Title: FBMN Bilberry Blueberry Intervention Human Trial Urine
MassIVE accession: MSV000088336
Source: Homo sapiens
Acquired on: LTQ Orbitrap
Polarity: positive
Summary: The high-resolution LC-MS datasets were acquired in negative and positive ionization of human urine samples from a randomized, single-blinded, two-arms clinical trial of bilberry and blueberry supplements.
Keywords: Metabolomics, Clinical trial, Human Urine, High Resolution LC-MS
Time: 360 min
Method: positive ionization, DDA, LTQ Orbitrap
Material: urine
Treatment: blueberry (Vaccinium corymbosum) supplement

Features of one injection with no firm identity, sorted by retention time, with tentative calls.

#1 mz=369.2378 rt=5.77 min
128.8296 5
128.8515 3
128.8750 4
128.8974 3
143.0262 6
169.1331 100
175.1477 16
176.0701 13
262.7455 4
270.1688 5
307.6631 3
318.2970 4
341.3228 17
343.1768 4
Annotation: Ion formula probably C19H33N2O5+.
Fragment ions: 270.1688 C14H24NO4+ (loss of C5H9NO); 176.0701 C10H10NO2+; 175.1477 C13H19+; 169.1331 C9H17N2O+

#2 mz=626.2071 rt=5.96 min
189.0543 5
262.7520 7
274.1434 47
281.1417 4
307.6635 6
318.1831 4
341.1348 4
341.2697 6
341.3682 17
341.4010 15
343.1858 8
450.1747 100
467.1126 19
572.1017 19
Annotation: Ion formula probably C28H36NO15+. This scan alone may not settle the call.
Fragment ions: 450.1747 C22H28NO9+; 274.1434 C16H20NO3+; 189.0543 C11H9O3+

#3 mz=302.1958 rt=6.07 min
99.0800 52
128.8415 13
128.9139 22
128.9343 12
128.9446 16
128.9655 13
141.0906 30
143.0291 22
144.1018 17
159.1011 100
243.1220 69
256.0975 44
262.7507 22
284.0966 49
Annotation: A weak lead: CAR 8:1;O, C15H27NO5, [M+H]+. This scan alone may not settle the call.
Fragment ions: 243.1220 C12H19O5+ (loss of C3H9N); 159.1011 C8H15O3+; 144.1018 C7H14NO2+; 141.0906 C8H13O2+; 99.0800 C6H11O+

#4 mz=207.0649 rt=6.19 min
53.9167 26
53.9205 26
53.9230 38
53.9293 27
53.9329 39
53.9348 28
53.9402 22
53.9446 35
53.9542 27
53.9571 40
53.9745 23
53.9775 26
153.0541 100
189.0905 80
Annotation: Composition C11H11O4+; not identified further. Some main peaks are unassigned, so the spectrum may be mixed.

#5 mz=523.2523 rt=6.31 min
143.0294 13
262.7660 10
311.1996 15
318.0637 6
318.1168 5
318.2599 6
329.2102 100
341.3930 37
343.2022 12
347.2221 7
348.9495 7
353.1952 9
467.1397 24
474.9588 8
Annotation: Ion formula probably C27H39O10+. This scan alone may not settle the call.
Fragment ions: 353.1952 C19H29O6+; 347.2221 C21H31O4+; 329.2102 C21H29O3+; 311.1996 C21H27O2+

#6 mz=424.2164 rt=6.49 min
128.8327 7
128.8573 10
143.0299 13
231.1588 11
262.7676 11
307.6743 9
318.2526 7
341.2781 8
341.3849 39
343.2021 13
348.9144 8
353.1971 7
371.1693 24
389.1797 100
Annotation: C18H34NO10+; most likely C18H30O10 as [M+NH4]+. No structure assigned. This scan alone may not settle the call.
Fragment ions: 389.1797 C18H29O9+ (loss of H2O + NH3); 371.1693 C18H27O8+ (loss of 2 H2O + NH3); 231.1588 C12H23O4+

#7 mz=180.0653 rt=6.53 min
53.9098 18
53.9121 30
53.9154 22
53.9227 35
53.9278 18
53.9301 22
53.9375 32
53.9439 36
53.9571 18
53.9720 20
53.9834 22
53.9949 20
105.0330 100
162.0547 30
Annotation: [M+H]+ of C9H9NO3; a weak lead is Hippuric acid, O=C(O)CNC(=O)c1ccccc1 or something close to it. Some main peaks are unassigned, so the spectrum may be mixed.

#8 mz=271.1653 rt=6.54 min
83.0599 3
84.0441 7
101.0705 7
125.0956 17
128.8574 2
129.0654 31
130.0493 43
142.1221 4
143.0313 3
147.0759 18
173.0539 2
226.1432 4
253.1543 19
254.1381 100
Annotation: Likely the lipid FA 8:1 amide of glutamine (C13H22N2O4, [M+H]+).
Fragment ions: 254.1381 C13H20NO4+ (loss of NH3); 253.1543 C13H21N2O3+ (loss of H2O); 226.1432 C12H20NO3+ (loss of CH3NO); 147.0759 C5H11N2O3+; 142.1221 C8H16NO+; 130.0493 C5H8NO3+; 129.0654 C5H9N2O2+; 125.0956 C8H13O+; 101.0705 C4H9N2O+; 84.0441 C4H6NO+

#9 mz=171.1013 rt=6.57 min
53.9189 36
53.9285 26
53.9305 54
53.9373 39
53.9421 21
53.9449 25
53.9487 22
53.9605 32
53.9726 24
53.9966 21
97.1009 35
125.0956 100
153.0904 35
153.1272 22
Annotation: C9H15O3+; most likely C9H14O3 as [M+H]+. No structure assigned. Some main peaks are unassigned, so the spectrum may be mixed.

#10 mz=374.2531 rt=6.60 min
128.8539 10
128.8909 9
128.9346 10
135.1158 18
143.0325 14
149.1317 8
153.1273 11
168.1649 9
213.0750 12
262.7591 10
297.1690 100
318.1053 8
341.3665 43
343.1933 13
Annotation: Ion formula probably C19H36NO6+.
Fragment ions: 297.1690 C16H25O5+ (loss of C3H11NO); 153.1273 C10H17O+; 149.1317 C11H17+; 135.1158 C10H15+

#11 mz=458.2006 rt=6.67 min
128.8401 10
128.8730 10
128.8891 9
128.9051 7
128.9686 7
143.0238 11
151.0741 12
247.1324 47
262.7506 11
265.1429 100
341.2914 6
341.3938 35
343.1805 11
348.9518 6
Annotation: C21H32NO10+; most likely C21H28O10 as [M+NH4]+. No structure assigned. Likely class: Organooxygen compounds. This scan alone may not settle the call.
Chance of each structure for C21H28O10 [M+NH4]+: gamma-CEHC glucuronide, Cc1c(OC2OC(C(=O)O)C(O)C(O)C2O)cc2c(c1C)OC(C)(CCC(=O)O)CC2 0.20; none of these 0.80
Fragment ions: 265.1429 C15H21O4+; 247.1324 C15H19O3+; 151.0741 C9H11O2+

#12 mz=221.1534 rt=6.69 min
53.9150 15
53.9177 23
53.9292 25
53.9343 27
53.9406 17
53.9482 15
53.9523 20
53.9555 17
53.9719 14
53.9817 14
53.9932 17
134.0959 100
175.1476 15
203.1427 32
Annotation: Ion formula probably C14H21O2+. Some main peaks are unassigned, so the spectrum may be mixed.

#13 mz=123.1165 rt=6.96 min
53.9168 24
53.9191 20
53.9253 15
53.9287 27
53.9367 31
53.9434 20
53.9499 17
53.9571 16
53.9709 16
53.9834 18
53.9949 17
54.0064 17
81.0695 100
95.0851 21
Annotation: Composition C9H15+; not identified further. Some main peaks are unassigned, so the spectrum may be mixed.

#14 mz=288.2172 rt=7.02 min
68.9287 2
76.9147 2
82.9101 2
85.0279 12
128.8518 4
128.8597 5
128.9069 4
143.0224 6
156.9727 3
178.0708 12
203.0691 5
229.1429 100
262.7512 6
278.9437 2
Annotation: Ion formula probably C15H30NO4+.
Fragment ions: 229.1429 C12H21O4+ (loss of C3H9N); 85.0279 C4H5O2+

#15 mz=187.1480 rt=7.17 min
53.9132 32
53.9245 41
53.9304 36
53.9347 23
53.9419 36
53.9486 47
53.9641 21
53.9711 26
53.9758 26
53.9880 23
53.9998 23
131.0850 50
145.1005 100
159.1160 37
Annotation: Ion formula probably C14H19+. Some main peaks are unassigned, so the spectrum may be mixed.

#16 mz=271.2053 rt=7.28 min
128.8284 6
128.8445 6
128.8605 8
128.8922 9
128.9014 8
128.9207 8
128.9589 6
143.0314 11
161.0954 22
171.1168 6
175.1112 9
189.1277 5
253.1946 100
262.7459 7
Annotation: C19H27O+; most likely C19H26O as [M+H]+. No structure assigned.
Fragment ions: 253.1946 C19H25+ (loss of H2O); 189.1277 C13H17O+ (loss of C6H10); 175.1112 C12H15O+ (loss of C7H12); 171.1168 C13H15+; 161.0954 C11H13O+

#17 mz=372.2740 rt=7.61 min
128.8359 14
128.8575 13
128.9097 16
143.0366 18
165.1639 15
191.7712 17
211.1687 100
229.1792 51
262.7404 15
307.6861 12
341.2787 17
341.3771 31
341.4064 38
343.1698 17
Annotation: Ion formula probably C20H38NO5+. Some main peaks are unassigned, so the spectrum may be mixed.

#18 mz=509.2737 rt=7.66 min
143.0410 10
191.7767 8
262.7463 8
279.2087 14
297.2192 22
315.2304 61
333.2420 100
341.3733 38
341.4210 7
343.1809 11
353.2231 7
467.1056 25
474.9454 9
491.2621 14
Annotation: C27H41O9+; most likely C27H40O9 as [M+H]+. No structure assigned. This scan alone may not settle the call.
Fragment ions: 491.2621 C27H39O8+ (loss of H2O); 333.2420 C21H33O3+; 315.2304 C21H31O2+

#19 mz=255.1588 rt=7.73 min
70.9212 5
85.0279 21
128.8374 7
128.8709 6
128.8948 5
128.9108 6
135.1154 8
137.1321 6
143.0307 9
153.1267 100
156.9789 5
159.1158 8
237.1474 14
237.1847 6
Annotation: Ion formula probably C14H23O4+. This scan alone may not settle the call.
Fragment ions: 237.1474 C14H21O3+ (loss of H2O); 159.1158 C12H15+ (loss of C2H8O4); 153.1267 C10H17O+; 137.1321 C10H17+; 85.0279 C4H5O2+

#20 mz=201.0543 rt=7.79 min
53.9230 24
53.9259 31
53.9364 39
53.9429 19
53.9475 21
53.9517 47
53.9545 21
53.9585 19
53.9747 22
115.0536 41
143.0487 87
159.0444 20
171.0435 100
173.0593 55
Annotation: Composition C12H9O3+; not identified further. Some main peaks are unassigned, so the spectrum may be mixed.

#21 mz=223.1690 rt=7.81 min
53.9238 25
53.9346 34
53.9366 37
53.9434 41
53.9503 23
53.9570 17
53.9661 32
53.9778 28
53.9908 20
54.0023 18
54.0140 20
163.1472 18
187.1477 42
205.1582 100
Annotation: Composition C14H23O2+; not identified further. This scan alone may not settle the call. Some main peaks are unassigned, so the spectrum may be mixed.

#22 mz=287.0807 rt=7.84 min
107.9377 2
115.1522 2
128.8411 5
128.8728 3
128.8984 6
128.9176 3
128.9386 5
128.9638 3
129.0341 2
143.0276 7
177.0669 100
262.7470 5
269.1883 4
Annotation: Tentatively CCC1(COP(C)(=O)OC)COP(C)(=O)OC1 (C9H20O6P2, [M+H]+). This scan alone may not settle the call.
Chance of each structure for C9H20O6P2 [M+H]+: CCC1(COP(C)(=O)OC)COP(C)(=O)OC1 0.66; none of these 0.34
Fragment ions: 177.0669 C7H14O3P+

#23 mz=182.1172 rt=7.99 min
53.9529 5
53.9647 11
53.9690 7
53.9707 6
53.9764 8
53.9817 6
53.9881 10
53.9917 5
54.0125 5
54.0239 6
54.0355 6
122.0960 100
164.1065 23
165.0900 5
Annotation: C10H16NO2+; most likely C10H15NO2 as [M+H]+. No structure assigned.
Fragment ions: 165.0900 C10H13O2+ (loss of NH3); 164.1065 C10H14NO+ (loss of H2O); 122.0960 C8H12N+ (loss of C2H4O2)

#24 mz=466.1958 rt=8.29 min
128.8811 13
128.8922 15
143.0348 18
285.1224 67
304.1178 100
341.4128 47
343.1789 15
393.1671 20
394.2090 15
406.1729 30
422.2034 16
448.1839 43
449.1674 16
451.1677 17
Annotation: Ion formula probably C25H28N3O6+. This scan alone may not settle the call.

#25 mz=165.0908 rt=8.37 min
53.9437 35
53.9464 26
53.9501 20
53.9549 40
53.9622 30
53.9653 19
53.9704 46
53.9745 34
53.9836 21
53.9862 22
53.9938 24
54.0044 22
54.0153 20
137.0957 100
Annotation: C10H13O2+; most likely C10H12O2 as [M+H]+. No structure assigned. Some main peaks are unassigned, so the spectrum may be mixed.

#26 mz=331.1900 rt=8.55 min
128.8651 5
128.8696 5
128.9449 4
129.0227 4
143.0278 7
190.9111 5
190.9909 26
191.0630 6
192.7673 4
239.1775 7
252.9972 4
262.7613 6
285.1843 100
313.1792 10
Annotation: C20H27O4+; most likely C20H26O4 as [M+H]+. No structure assigned.
Chance of each structure for C20H26O4 [M+H]+: Carnosol, CC(C)c1cc2c(c(O)c1O)C13CCCC(C)(C)C1CC2OC3=O 0.25; none of these 0.75
Fragment ions: 313.1792 C20H25O3+ (loss of H2O); 285.1843 C19H25O2+ (loss of CH2O2)

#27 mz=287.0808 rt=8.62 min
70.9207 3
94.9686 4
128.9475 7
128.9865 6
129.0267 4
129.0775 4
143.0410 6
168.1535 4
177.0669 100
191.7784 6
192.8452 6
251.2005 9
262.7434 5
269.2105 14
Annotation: Tentatively CCC1(COP(C)(=O)OC)COP(C)(=O)OC1 (C9H20O6P2, [M+H]+). This scan alone may not settle the call.
Chance of each structure for C9H20O6P2 [M+H]+: CCC1(COP(C)(=O)OC)COP(C)(=O)OC1 0.66; none of these 0.34
Fragment ions: 177.0669 C7H14O3P+; 128.9865 CH7O3P2+

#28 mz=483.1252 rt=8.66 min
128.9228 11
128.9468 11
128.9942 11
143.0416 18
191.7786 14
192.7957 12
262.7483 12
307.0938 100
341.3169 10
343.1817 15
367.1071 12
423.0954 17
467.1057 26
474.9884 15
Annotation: Losses from the precursor: C6H8O6 to 307.0938.

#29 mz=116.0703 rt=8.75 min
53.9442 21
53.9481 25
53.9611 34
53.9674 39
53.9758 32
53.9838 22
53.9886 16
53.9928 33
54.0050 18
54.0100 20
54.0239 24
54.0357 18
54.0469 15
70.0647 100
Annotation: C5H10NO2+; most likely C5H9NO2 as [M+H]+. No structure assigned. Some main peaks are unassigned, so the spectrum may be mixed.
